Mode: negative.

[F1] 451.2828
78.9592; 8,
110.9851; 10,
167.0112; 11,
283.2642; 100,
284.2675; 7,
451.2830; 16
Likely CCCCCCCCCCCCCCCCCC(=O)OCC(O)COP(=O)(O)OC or a close isomer (C22H45O7P, [M-H]-). Class: Glycerophospholipids. Energy setting: 27.5.
Ranked candidates for C22H45O7P [M-H]-: CCCCCCCCCCCCCCCCCC(=O)OCC(O)COP(=O)(O)OC 0.71; CCCCCCCCCCCCCCCCCC(=O)OC(CO)COP(=O)(O)OC (in silico) 0.03; other 0.26

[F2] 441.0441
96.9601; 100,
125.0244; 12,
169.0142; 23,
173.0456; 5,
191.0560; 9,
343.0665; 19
Mass differences fit H3PO4 to 343.0665. Small ions: 125.0244 C6H5O3-. No confident formula. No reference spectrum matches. Energy setting: 27.5.

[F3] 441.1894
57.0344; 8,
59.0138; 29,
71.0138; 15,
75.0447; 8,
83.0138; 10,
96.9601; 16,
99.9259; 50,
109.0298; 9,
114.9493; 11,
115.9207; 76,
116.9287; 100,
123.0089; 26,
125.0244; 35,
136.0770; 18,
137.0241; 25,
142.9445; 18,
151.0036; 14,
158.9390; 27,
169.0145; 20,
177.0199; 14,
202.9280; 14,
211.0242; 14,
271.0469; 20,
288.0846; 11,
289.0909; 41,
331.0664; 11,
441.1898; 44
Small ions: 137.0241 C7H5O3-, 136.0770 C8H10NO-, 125.0244 C6H5O3-, 71.0138 C3H3O2-, 59.0138 C2H3O2-. Possible markers: 137.0241 (hydroxybenzoate). No confident formula. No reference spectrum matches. Energy setting: 27.5.

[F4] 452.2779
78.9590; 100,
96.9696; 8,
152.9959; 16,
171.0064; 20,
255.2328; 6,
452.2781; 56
Likely GPNAE 16:0, CCCCCCCCCCCCCCCC(=O)NCCOP(=O)(O)OCC(O)CO or a close isomer (C21H44NO7P, [M-H]-). Class: Glycerophospholipids. Energy setting: 27.5.
Ranked candidates for C21H44NO7P [M-H]-: GPNAE 16:0, CCCCCCCCCCCCCCCC(=O)NCCOP(=O)(O)OCC(O)CO 0.79; CCCCCCCCCCCCCCCC(=O)C(CN)OP(=O)(O)OCC(O)CO 0.09; other 0.12

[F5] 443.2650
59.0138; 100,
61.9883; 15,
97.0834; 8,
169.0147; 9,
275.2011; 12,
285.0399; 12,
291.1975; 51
Fragment formulas: 291.1975 C18H27O3-, 275.2011 C18H27O2-, 169.0147 C7H5O5-, 59.0138 C2H3O2-. Best ion formula, uncertain: C23H39O8-. Energy setting: 27.5.

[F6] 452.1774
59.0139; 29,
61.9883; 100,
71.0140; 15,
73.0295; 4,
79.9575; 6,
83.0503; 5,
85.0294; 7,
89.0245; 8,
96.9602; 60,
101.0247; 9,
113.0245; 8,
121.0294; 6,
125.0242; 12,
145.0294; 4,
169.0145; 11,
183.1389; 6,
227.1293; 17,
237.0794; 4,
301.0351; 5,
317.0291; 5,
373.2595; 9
Small ions: 125.0242 C6H5O3-, 113.0245 C5H5O3-, 101.0247 C4H5O3-, 71.0140 C3H3O2-, 59.0139 C2H3O2-. No confident formula. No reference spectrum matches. Energy setting: 27.5.

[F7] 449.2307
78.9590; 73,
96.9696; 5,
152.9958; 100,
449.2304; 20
A weak lead: LPA 18:2;O, C21H39O8P, [M-H]-. Energy setting: 27.5.

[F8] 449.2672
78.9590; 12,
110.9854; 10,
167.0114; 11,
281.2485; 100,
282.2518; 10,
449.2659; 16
[M-H]- of C22H43O7P; a weak lead is CCCCCCCCC=CCCCCCCCC(=O)OCC(O)COP(=O)(O)OC or something close to it. Class: Glycerophospholipids. Energy setting: 27.5.
Ranked candidates for C22H43O7P [M-H]-: CCCCCCCCC=CCCCCCCCC(=O)OCC(O)COP(=O)(O)OC 0.52; (2-methoxy-3-phosphonooxypropyl) (Z)-octadec-9-enoate, CCCCCCCCC=CCCCCCCCC(=O)OCC(COP(=O)(O)O)OC 0.07; CCCCCCCCC=CCCCCCCCC(=O)OC(CO)COP(=O)(O)OC 0.05; other 0.36

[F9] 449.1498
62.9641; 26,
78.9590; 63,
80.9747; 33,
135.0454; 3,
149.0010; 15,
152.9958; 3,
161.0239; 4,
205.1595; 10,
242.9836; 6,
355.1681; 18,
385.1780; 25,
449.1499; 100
Assigned ions: 355.1681 C18H28O5P-, 80.9747 H2O3P-, 78.9590 O3P-. Likely formula C19H32O8P2 ([M-H]-, ion C19H31O8P2-). Energy setting: 27.5.

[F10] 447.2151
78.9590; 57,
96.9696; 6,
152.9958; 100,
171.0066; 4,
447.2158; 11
Likely the lipid LPA 18:3;O (C21H37O8P, [M-H]-). Energy setting: 27.5.

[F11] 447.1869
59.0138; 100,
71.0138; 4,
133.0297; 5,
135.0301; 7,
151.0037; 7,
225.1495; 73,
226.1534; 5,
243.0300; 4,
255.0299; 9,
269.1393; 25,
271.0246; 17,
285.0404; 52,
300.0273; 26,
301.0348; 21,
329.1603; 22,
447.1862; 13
Best ion formula, uncertain: C20H31O11-. Energy setting: 27.5.

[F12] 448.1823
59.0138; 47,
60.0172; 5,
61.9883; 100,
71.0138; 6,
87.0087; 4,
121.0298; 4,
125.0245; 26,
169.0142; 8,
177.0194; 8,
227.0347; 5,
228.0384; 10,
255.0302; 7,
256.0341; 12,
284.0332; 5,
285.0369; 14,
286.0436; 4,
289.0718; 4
Small ions: 125.0245 C6H5O3-, 71.0138 C3H3O2-, 59.0138 C2H3O2-. No confident formula. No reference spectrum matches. Energy setting: 27.5.

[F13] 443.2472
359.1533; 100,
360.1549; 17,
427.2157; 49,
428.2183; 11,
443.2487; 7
Formula candidates: C23H39O6S-, score 0.38. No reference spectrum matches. Energy setting: 27.5.

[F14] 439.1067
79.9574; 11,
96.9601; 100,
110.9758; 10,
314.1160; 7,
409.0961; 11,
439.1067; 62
Mass differences fit CH2O to 409.0961. Fragments: 409.0961 C19H21O8S-, 110.9758 CH3O4S-, 96.9601 HO4S-. Likely formula C20H24O9S ([M-H]-, ion C20H23O9S-). Energy setting: 27.5.
Ranked candidates for C20H24O9S [M-H]-: COc1cc(CC2COC(c3ccc(O)c(OC)c3)C2COS(=O)(=O)O)ccc1O (in silico) 0.13; COc1cc(C2c3cc(O)c(OC)cc3CC(CO)C2COS(=O)(=O)O)ccc1O 0.05; other 0.82

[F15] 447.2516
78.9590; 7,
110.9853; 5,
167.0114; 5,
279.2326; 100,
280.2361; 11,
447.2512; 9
[M-H]- of C22H41O7P; a weak lead is CCCCCC=CCC=CCCCCCCCC(=O)OCC(O)COP(=O)(O)OC or something close to it. Class: Glycerophospholipids. Energy setting: 27.5.
Ranked candidates for C22H41O7P [M-H]-: CCCCCC=CCC=CCCCCCCCC(=O)OCC(O)COP(=O)(O)OC 0.55; CCCCCC=CCC=CCCCCCCCC(=O)OC(CO)COP(=O)(O)OC (in silico) 0.06; other 0.39

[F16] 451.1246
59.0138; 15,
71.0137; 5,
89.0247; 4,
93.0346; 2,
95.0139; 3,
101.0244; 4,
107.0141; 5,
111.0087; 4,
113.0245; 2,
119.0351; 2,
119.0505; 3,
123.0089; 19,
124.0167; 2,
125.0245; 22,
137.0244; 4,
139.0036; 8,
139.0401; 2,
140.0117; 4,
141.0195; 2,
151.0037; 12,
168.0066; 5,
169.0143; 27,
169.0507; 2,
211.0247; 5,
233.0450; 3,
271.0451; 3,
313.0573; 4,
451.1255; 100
[M-H]- of C21H24O11; a weak lead is 6'-O-Galloylsalidroside, O=C(OCC1OC(OCCc2ccc(O)cc2)C(O)C(O)C1O)c1cc(O)c(O)c(O)c1 or something close to it. Energy setting: 27.5.
Ranked candidates for C21H24O11 [M-H]-: 6'-O-Galloylsalidroside, O=C(OCC1OC(OCCc2ccc(O)cc2)C(O)C(O)C1O)c1cc(O)c(O)c(O)c1 0.10; O=C(OCC1OC(Oc2ccc(CCO)cc2)C(O)C(O)C1O)c1cc(O)c(O)c(O)c1 0.09; other 0.81

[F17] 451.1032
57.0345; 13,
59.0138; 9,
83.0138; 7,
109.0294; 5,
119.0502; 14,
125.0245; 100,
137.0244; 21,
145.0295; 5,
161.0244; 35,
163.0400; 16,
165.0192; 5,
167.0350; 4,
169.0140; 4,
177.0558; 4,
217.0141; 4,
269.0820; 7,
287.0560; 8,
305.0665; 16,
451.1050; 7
[M-H]- of C24H20O9; a weak lead is Epigallocatechin 3-O-p-coumarate, O=C(C=Cc1ccc(O)cc1)OC1Cc2c(O)cc(O)cc2OC1c1cc(O)c(O)c(O)c1 or something close to it. Energy setting: 27.5.
Ranked candidates for C24H20O9 [M-H]-: Epigallocatechin 3-O-p-coumarate, O=C(C=Cc1ccc(O)cc1)OC1Cc2c(O)cc(O)cc2OC1c1cc(O)c(O)c(O)c1 0.32; other 0.68

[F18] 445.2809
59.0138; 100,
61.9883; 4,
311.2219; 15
Best ion formula, uncertain: C23H41O8-. Energy setting: 27.5.

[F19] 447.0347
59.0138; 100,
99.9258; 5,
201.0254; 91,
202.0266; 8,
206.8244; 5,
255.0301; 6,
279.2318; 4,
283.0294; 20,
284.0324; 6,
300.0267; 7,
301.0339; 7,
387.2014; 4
Small ions: 59.0138 C2H3O2-. No confident formula. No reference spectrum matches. Energy setting: 27.5.

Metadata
Study organism: Calliandra haematocephala
MS platform: Q Exactive
Title: Reference metabolome of Calliandra haematocephala, several tissues, redundant spectra removed
